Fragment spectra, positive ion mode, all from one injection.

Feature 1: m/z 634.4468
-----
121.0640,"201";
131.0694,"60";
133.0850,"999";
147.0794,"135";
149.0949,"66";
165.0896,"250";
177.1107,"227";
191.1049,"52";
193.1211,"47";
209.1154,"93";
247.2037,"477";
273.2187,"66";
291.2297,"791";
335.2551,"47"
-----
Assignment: [M+NH4]+ of C33H60O10; best candidate, uncertain: Nonoxynol-9, CCCCCCCCCc1ccc(OCCOCCOCCOCCOCCOCCOCCOCCOCCO)cc1. Class: Phenol ethers. Estimated probability 0.52. It comes off at 15.3 min.
Structure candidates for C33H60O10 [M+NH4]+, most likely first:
  Nonoxynol-9, CCCCCCCCCc1ccc(OCCOCCOCCOCCOCCOCCOCCOCCOCCO)cc1: 52%
  CCC(C)CCC(CC)c1ccc(OCCOCCOCCOCCOCCOCCOCCOCCOCCO)cc1: 7%
  CCC(C)CC(C)(CC)c1ccc(OCCOCCOCCOCCOCCOCCOCCOCCOCCO)cc1: 6%
  CCCCCCC(C)(C)c1ccc(OCCOCCOCCOCCOCCOCCOCCOCCOCCO)cc1: 5%
  not listed: 30%
Assigned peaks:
  121.0640 C8H9O+
  131.0694 C6H11O3+
  133.0850 C6H13O3+
  147.0794 C10H11O+
  149.0949 C10H13O+
  165.0896 C10H13O2+
  177.1107 C8H17O4+
  191.1049 C12H15O2+
  193.1211 C12H17O2+
  209.1154 C12H17O3+
  247.2037 C17H27O+
  273.2187 C19H29O+
  291.2297 C19H31O2+
  335.2551 C21H35O3+

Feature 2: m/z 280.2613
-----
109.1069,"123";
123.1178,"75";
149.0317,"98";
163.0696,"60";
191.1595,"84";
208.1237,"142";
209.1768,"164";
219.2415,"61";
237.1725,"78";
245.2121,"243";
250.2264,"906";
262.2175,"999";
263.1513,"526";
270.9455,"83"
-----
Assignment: Ion formula probably C18H34NO+. Some main peaks are unassigned, so the spectrum may be mixed. It comes off at 15.5 min.

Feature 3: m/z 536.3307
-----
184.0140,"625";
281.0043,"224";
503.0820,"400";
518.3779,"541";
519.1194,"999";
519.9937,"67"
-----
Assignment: The ion is C26H51NO8P+. This scan alone may not settle the call. Some main peaks are unassigned, so the spectrum may be mixed. It comes off at 15.5 min.

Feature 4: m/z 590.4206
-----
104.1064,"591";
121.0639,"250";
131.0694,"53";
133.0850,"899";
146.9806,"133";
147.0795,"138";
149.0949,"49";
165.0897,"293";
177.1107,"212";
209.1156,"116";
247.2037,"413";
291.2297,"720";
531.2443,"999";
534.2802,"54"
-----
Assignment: The ion is C31H60NO9+. Estimated probability 0.98. It comes off at 15.6 min.
Assigned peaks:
  121.0639 C8H9O+
  131.0694 C6H11O3+
  147.0795 C10H11O+
  149.0949 C10H13O+
  165.0897 C10H13O2+
  209.1156 C12H17O3+
  247.2037 C17H27O+
  291.2297 C19H31O2+

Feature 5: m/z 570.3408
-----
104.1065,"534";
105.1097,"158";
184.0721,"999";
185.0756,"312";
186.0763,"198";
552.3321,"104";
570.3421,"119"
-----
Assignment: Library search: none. Formula: undetermined. Neutral losses: H2O to 552.3321. Low-mass fragments fit 104.1065 C5H14NO+. Commonly read as 104.1065 (choline), though other structures fit. It comes off at 15.6 min.

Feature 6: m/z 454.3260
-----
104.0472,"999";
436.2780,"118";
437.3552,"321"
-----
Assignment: The ion is C22H49NO6P+. This scan alone may not settle the call. It comes off at 15.7 min.

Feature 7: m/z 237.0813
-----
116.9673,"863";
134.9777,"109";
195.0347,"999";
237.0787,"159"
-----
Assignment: Reads as calcium adduct ion (CaC8H21O3S+). Estimated probability 0.93. It comes off at 15.8 min.

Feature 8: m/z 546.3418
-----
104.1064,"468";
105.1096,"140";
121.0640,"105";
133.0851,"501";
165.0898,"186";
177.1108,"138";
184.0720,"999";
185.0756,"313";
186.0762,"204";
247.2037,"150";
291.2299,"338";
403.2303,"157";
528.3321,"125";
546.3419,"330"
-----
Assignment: Tentatively the lipid LPC 20:4 (C28H50NO7P, [M+H]+). The selected precursor is its M+2 isotope peak. Estimated probability 0.52. It comes off at 15.8 min.

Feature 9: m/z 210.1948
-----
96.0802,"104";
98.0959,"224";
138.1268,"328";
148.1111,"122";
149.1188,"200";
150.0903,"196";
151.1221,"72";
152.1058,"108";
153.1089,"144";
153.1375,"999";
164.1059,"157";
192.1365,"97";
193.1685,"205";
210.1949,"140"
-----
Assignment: Likely formula C12H23N3 ([M+H]+, ion C12H24N3+). Estimated probability 0.83. It comes off at 15.8 min.
Assigned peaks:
  96.0802 C6H10N+
  98.0959 C6H12N+
  138.1268 C9H16N+ (loss of C3H8N2)
  149.1188 C10H15N+•
  151.1221 C9H15N2+ (loss of C3H9N)
  153.1375 C9H17N2+ (loss of C3H7N)
  193.1685 C12H21N2+ (loss of NH3)
  210.1949 C12H24N3+ (precursor)

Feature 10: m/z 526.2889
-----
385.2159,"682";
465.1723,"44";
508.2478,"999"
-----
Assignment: The ion is C27H45NO7P+. This scan alone may not settle the call. Some main peaks are unassigned, so the spectrum may be mixed. It comes off at 15.9 min.

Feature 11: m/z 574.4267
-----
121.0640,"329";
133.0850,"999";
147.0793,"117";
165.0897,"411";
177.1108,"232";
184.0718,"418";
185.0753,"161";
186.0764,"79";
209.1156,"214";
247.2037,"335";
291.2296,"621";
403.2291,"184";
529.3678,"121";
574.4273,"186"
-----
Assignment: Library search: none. Formula: undetermined. Low-mass fragments fit 133.0850 C6H13O3+, 121.0640 C8H9O+. Commonly read as 133.0850 (polyethylene glycol unit), though other structures fit. It comes off at 15.9 min.

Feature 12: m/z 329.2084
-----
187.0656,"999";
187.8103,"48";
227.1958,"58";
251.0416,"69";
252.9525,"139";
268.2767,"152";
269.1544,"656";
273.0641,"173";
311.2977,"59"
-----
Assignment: The ion is C21H29O3+. This scan alone may not settle the call. Some main peaks are unassigned, so the spectrum may be mixed. It comes off at 16.0 min.

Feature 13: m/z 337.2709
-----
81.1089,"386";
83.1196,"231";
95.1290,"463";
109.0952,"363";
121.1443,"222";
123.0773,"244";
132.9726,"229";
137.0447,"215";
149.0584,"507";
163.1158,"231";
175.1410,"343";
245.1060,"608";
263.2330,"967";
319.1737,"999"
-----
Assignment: Ion formula probably C21H37O3+. Some main peaks are unassigned, so the spectrum may be mixed. It comes off at 16.0 min.

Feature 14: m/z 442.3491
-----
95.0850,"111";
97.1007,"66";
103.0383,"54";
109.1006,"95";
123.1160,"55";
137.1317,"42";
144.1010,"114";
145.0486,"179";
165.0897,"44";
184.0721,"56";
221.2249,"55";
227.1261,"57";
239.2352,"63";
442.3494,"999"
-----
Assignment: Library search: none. Formula: undetermined. Low-mass fragments fit 144.1010 C7H14NO2+, 137.1317 C10H17+, 123.1160 C9H15+, 109.1006 C8H13+, 103.0383 C4H7O3+, 97.1007 C7H13+, 95.0850 C7H11+. It comes off at 16.1 min.

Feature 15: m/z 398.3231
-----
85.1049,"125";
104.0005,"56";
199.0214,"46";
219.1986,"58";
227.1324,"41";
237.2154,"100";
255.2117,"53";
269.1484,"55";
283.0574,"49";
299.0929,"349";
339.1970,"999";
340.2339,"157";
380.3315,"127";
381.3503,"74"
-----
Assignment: The ion is C23H44NO4+. This scan alone may not settle the call. Some main peaks are unassigned, so the spectrum may be mixed. It comes off at 16.4 min.

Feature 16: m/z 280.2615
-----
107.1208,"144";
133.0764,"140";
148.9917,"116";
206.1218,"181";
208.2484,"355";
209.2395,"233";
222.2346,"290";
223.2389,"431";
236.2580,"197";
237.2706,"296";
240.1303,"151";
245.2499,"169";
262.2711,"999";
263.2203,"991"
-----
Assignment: Ion formula probably C18H34NO+. Some main peaks are unassigned, so the spectrum may be mixed. It comes off at 16.5 min.

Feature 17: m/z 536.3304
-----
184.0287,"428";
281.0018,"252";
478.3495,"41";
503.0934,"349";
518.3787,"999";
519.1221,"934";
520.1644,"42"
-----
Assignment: The ion is C26H51NO8P+. This scan alone may not settle the call. Some main peaks are unassigned, so the spectrum may be mixed. It comes off at 16.6 min.

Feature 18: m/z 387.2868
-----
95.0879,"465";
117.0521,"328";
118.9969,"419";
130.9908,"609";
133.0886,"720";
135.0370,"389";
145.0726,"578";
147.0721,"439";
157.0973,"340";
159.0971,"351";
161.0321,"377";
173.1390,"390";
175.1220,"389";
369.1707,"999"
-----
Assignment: The ion is C25H39O3+. This scan alone may not settle the call. Some main peaks are unassigned, so the spectrum may be mixed. It comes off at 16.8 min.

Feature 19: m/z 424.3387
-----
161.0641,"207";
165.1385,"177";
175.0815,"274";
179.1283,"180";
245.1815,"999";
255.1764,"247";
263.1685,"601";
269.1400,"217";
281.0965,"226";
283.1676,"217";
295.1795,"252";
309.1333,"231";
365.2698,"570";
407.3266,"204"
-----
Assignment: Ion formula probably C25H46NO4+. It comes off at 16.8 min.

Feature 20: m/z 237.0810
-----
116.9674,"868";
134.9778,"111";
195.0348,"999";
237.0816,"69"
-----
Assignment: Reads as calcium adduct ion (CaC8H21O3S+). Estimated probability 0.93. It comes off at 16.8 min.

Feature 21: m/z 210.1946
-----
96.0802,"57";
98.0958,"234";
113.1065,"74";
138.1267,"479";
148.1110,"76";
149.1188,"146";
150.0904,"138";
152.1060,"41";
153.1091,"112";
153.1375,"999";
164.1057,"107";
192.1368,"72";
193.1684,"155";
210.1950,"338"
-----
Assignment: Likely formula C12H23N3 ([M+H]+, ion C12H24N3+). Estimated probability 0.84. It comes off at 16.9 min.
Assigned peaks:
  96.0802 C6H10N+
  98.0958 C6H12N+
  113.1065 C6H13N2+ (loss of C6H11N)
  138.1267 C9H16N+ (loss of C3H8N2)
  149.1188 C10H15N+•
  153.1375 C9H17N2+ (loss of C3H7N)
  193.1684 C12H21N2+ (loss of NH3)
  210.1950 C12H24N3+ (precursor)

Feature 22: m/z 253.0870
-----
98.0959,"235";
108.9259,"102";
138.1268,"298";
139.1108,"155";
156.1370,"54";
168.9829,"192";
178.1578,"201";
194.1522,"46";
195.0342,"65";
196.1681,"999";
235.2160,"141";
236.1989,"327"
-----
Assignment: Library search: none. Formula: undetermined. Low-mass fragments fit 139.1108 C9H15O+. It comes off at 17.1 min.

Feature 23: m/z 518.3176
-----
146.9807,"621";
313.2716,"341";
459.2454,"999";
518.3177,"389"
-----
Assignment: Tentatively the lipid LPC 16:0 (C24H50NO7P, [M+Na]+). Estimated probability 0.64. It comes off at 17.3 min.
Assigned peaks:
  146.9807 C2H5NaO4P+
  313.2716 C19H37O3+
  459.2454 C21H41NaO7P+ (loss of C3H9N)
  518.3177 C24H50NNaO7P+ (precursor)

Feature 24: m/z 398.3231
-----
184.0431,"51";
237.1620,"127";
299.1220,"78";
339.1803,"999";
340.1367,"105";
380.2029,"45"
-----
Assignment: The ion is C23H44NO4+. This scan alone may not settle the call. Some main peaks are unassigned, so the spectrum may be mixed. It comes off at 17.3 min.

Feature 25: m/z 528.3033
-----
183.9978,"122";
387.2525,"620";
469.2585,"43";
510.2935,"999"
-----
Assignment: Likely the lipid LPE 22:5 (C27H46NO7P, [M+H]+). This scan alone may not settle the call. Estimated probability 0.78. It comes off at 17.5 min.
Assigned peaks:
  510.2935 C27H45NO6P+ (loss of H2O)

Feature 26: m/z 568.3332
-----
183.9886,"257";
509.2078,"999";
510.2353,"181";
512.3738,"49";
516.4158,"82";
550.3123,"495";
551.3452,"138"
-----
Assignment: The ion is C30H51NO7P+. This scan alone may not settle the call. Some main peaks are unassigned, so the spectrum may be mixed. It comes off at 17.7 min.

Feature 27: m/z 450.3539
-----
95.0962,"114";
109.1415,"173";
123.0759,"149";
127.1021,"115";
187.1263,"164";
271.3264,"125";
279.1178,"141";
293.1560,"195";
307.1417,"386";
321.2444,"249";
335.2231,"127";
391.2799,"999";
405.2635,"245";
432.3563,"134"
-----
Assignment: Tentatively the lipid CAR 20:3 (C27H48NO4, [M]+). It comes off at 17.7 min.

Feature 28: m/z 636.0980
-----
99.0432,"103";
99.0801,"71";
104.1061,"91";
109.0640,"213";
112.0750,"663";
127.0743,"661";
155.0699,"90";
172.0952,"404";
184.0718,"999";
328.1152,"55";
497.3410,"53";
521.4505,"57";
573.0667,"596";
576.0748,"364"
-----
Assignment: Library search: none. Formula: undetermined. Low-mass fragments fit 155.0699 C8H11O3+, 112.0750 C6H10NO+, 109.0640 C7H9O+, 104.1061 C5H14NO+, 99.0801 C6H11O+, 99.0432 C5H7O2+. It comes off at 17.9 min.

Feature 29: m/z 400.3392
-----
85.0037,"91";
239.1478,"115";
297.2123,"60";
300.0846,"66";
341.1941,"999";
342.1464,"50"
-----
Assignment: Ion formula probably C23H46NO4+. Some main peaks are unassigned, so the spectrum may be mixed. It comes off at 18.0 min.

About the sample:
Species: Mus musculus
Preparation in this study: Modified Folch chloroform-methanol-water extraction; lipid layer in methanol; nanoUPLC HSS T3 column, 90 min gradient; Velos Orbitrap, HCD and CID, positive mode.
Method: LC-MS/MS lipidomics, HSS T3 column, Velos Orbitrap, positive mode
Strain: C57BL/6J
Material: lung
Title: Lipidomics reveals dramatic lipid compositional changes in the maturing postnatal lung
Tags: lipidomics, metabolomics, lung, development, proteomics
